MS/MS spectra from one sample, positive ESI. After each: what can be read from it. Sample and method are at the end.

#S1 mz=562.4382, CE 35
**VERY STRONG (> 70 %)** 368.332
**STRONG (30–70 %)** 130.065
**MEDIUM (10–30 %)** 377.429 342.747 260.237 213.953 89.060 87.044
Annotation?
Low-mass fragments fit 130.065 C9H8N+, 89.060 C4H9O2+, 87.044 C4H7O2+. Formula: undetermined. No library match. The spectrum may be mixed. It comes off at 4.4 min.

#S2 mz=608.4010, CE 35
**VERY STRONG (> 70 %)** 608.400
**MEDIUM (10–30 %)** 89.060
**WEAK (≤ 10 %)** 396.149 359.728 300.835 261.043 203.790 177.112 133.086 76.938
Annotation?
Low-mass fragments fit 89.060 C4H9O2+. Formula: undetermined. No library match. The spectrum may be mixed. It comes off at 4.4 min.

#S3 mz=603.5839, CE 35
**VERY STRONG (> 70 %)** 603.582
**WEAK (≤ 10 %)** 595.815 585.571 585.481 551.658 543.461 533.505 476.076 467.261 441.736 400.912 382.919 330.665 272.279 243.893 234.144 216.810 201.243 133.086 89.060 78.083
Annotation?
Low-mass fragments fit 89.060 C4H9O2+. Formula: undetermined. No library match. The spectrum may be mixed. It comes off at 4.4 min.

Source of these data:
Organism or sample type: Homo sapiens
Mass spectrometer: Obitrap ID-X Tribrid
This injection: time: 834 days post-mortem; decomposition stage: Skeletonised; clinical group: deceased body donor; method: reversed-phase C18, positive ESI, lipidomics; material: tibial bone
Dataset: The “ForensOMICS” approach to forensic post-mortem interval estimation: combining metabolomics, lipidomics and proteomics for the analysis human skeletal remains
